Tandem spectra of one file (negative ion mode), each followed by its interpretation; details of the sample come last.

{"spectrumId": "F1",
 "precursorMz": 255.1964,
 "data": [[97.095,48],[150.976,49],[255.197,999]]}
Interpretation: The ion is C15H27O3-. This scan alone may not settle the call. The spectrum may be mixed. Eluted at 840 s. Energy setting: 30.

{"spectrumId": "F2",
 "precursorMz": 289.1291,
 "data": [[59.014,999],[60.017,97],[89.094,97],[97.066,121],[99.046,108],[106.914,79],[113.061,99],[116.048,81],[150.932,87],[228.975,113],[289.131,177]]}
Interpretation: Ion formula probably C13H21O7-. Estimated probability 0.80. The spectrum may be mixed. Eluted at 840 s. Energy setting: 30.
Peak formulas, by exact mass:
  m/z 59.014 C2H3O2-
  m/z 97.066 C6H9O-
  m/z 99.046 C5H7O2-
  m/z 113.061 C6H9O2-
  m/z 289.131 C13H21O7- (precursor)

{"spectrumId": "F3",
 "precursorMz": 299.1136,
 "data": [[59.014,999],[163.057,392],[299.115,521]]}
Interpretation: The ion is C14H19O7-. This scan alone may not settle the call. Estimated probability 0.92. The spectrum may be mixed. Eluted at 840 s. Energy setting: 30.
Peak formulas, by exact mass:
  m/z 59.014 C2H3O2-
  m/z 299.115 C14H19O7- (precursor)

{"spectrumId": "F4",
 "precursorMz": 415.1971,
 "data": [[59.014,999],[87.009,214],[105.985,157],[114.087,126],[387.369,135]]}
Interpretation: Ion formula probably C20H31O9-. Estimated probability 0.72. The spectrum may be mixed. Eluted at 840 s. Energy setting: 30.
Peak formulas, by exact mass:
  m/z 59.014 C2H3O2-
  m/z 87.009 C3H3O3-

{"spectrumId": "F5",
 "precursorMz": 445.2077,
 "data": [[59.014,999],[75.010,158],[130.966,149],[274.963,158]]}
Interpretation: Ion formula probably C21H33O10-. This scan alone may not settle the call. Estimated probability 0.87. The spectrum may be mixed. Eluted at 840 s. Energy setting: 30.
Peak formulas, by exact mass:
  m/z 59.014 C2H3O2-

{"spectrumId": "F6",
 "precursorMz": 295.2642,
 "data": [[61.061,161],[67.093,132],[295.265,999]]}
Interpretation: The ion is C19H35O2-. Possibly formed in the source. Eluted at 841 s. Energy setting: 30.

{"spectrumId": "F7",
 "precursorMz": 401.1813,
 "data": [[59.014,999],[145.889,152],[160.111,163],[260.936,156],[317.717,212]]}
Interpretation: Ion formula probably C19H29O9-. Estimated probability 0.80. The spectrum may be mixed. Eluted at 841 s. Energy setting: 30.
Peak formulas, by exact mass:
  m/z 59.014 C2H3O2-

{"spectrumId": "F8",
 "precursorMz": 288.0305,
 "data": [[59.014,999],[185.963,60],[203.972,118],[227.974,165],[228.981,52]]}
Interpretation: Candidate ion formulas, none certain: C11H12Cl2N3O2- (85% of fragment height). The spectrum may be mixed. Eluted at 841 s. Energy setting: 30.

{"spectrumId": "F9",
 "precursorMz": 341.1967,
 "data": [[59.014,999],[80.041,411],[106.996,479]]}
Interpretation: Ion formula probably C18H29O6-. Estimated probability 0.85. The spectrum may be mixed. Eluted at 841 s. Energy setting: 30.
Peak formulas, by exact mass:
  m/z 59.014 C2H3O2-

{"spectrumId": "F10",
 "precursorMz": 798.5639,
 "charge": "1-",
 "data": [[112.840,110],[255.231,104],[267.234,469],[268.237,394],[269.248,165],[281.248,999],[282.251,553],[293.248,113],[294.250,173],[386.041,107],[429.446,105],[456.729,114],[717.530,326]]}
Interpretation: Ion formula probably C44H81NO9P-. Another ion of the same compound would help confirm this. Eluted at 841 s. Energy setting: 30.

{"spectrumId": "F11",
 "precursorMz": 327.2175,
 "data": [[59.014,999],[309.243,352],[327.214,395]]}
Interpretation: Ion formula probably C18H31O5-. This scan alone may not settle the call. Estimated probability 0.87. The spectrum may be mixed. Eluted at 841 s. Energy setting: 30.
Peak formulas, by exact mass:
  m/z 59.014 C2H3O2-
  m/z 327.214 C18H31O5- (precursor)

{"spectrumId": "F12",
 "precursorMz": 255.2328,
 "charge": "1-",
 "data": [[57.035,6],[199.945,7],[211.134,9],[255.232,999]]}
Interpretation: Ion formula probably C16H31O2-. This scan alone may not settle the call. Eluted at 841 s. Energy setting: 30.

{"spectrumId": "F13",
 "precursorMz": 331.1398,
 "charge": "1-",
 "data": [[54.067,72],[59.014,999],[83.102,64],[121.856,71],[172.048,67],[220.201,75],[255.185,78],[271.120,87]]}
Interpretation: Ion formula probably C15H23O8-. Estimated probability 0.65. Eluted at 841 s. Energy setting: 30.
Peak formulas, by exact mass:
  m/z 59.014 C2H3O2-

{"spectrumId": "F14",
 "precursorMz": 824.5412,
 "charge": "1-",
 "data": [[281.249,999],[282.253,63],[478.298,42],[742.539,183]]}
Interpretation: Ion formula probably C43H80NNaO10P-. Another ion of the same compound would help confirm this. Estimated probability 0.85. Eluted at 841 s. Energy setting: 30.
Peak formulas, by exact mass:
  m/z 281.249 C18H33O2-

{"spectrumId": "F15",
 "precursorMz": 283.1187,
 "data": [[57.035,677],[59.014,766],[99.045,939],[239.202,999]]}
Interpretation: Ion formula probably C14H19O6-. Estimated probability 0.72. The spectrum may be mixed. Eluted at 842 s. Energy setting: 30.
Peak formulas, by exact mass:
  m/z 57.035 C3H5O-
  m/z 59.014 C2H3O2-
  m/z 99.045 C5H7O2-

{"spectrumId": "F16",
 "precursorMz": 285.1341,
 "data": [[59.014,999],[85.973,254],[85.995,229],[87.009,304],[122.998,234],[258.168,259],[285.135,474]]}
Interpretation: Ion formula probably C14H21O6-. Estimated probability 0.77. The spectrum may be mixed. Eluted at 842 s. Energy setting: 30.
Peak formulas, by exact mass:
  m/z 59.014 C2H3O2-
  m/z 87.009 C3H3O3-
  m/z 285.135 C14H21O6- (precursor)

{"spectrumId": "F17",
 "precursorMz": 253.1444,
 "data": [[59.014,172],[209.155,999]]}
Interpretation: Likely formula C14H22O4 ([M-H]-, ion C14H21O4-). Estimated probability 0.85. The spectrum may be mixed. Eluted at 842 s. Energy setting: 30.
Possible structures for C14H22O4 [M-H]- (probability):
  C=C1C(=O)OC(CCCCCCCC)C1C(=O)O (0.14)
  something else (0.86)
Peak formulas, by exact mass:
  m/z 59.014 C2H3O2-
  m/z 209.155 C13H21O2- loss of CO2

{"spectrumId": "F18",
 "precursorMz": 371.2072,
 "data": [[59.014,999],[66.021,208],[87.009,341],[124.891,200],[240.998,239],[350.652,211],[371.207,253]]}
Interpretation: Ion formula probably C19H31O7-. Estimated probability 0.80. The spectrum may be mixed. Eluted at 842 s. Energy setting: 30.
Peak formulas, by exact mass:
  m/z 59.014 C2H3O2-
  m/z 87.009 C3H3O3-
  m/z 371.207 C19H31O7- (precursor)

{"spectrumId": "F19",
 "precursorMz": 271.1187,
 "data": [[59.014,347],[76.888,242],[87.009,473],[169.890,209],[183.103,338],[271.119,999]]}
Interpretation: Ion formula probably C13H19O6-. Estimated probability 0.69. The spectrum may be mixed. Eluted at 843 s. Energy setting: 30.
Peak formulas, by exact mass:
  m/z 59.014 C2H3O2-
  m/z 87.009 C3H3O3-
  m/z 183.103 C10H15O3- loss of C3H4O3
  m/z 271.119 C13H19O6- (precursor)

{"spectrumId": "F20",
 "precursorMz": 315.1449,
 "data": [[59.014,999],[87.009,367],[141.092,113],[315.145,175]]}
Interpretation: Ion formula probably C15H23O7-. Estimated probability 0.72. Eluted at 843 s. Energy setting: 30.
Peak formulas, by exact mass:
  m/z 59.014 C2H3O2-
  m/z 87.009 C3H3O3-
  m/z 141.092 C8H13O2-
  m/z 315.145 C15H23O7- (precursor)

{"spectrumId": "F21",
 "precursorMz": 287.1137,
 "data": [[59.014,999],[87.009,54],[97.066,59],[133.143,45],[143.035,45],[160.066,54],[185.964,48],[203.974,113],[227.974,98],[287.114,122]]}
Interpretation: Ion formula probably C13H19O7-. Estimated probability 0.56. The spectrum may be mixed. Eluted at 843 s. Energy setting: 30.
Peak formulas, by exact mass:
  m/z 59.014 C2H3O2-
  m/z 87.009 C3H3O3-
  m/z 97.066 C6H9O-
  m/z 143.035 C6H7O4-
  m/z 287.114 C13H19O7- (precursor)

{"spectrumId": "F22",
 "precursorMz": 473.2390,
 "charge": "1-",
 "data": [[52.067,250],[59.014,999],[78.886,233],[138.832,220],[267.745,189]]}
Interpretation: Ion formula probably C23H37O10-. This scan alone may not settle the call. Estimated probability 0.77. The spectrum may be mixed. Eluted at 843 s. Energy setting: 30.
Peak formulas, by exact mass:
  m/z 59.014 C2H3O2-

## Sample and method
Organism or sample type: Caenorhabditis elegans
MS platform: Thermo Orbitrap ID-X Tribrid
Study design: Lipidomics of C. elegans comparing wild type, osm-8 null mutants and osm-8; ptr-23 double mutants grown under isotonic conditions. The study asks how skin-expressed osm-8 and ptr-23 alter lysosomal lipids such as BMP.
Medium: NGM plates with OP50, 51 mM NaCl
Material: whole worms (day 1 adults)
Genotype: wild type
Time: day 1 adult
Method: negative mode lipidomics, C18
Data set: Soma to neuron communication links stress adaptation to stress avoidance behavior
